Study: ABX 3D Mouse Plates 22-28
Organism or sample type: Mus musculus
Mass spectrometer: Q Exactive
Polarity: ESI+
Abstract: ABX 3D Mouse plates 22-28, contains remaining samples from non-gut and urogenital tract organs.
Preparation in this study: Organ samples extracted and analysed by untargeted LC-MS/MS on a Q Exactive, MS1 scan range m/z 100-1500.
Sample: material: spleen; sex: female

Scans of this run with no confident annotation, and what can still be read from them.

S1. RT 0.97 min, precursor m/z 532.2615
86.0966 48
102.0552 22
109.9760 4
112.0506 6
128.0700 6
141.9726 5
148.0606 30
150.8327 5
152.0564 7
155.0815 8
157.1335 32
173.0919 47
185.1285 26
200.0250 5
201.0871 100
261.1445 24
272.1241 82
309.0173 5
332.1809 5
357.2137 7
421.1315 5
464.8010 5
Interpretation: Ion C22H38N5O10+, likely [M+H]+ of C22H37N5O10; structure open.
Annotated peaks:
- 357.2137 = C16H29N4O5+
- 332.1809 = C14H26N3O6+
- 272.1241 = C11H18N3O5+
- 261.1445 = C11H21N2O5+
- 201.0871 = C8H13N2O4+
- 185.1285 = C9H17N2O2+
- 173.0919 = C7H13N2O3+
- 157.1335 = C8H17N2O+
- 155.0815 = C7H11N2O2+
- 148.0606 = C5H10NO4+
- 128.0700 = C6H10NO2+
- 112.0506 = C4H6N3O+
- 102.0552 = C4H8NO2+
- 86.0966 = C5H12N+

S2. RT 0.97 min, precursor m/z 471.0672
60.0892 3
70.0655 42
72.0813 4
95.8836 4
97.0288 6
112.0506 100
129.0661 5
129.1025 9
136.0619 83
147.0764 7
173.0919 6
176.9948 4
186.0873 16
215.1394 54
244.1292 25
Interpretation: Small ions: 173.0919 C7H13N2O3+, 147.0764 C5H11N2O3+, 136.0619 C5H6N5+, 129.1025 C6H13N2O+, 112.0506 C4H6N3O+, 97.0288 C5H5O2+, 70.0655 C4H8N+. Often a marker: 136.0619 (protonated adenine), 70.0655 (proline immonium); isomers are possible.

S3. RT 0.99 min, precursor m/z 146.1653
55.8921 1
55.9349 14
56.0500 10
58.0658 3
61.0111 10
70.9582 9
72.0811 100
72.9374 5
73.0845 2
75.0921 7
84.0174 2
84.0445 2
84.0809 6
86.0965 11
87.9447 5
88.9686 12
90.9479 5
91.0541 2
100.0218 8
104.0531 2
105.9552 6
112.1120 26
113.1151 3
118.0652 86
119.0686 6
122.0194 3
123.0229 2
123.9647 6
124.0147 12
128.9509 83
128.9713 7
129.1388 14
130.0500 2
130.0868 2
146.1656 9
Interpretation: [M+H]+ of C7H19N3, probably spermidine, NCCCCNCCCN. Much of the strong signal is not assigned to this ion.
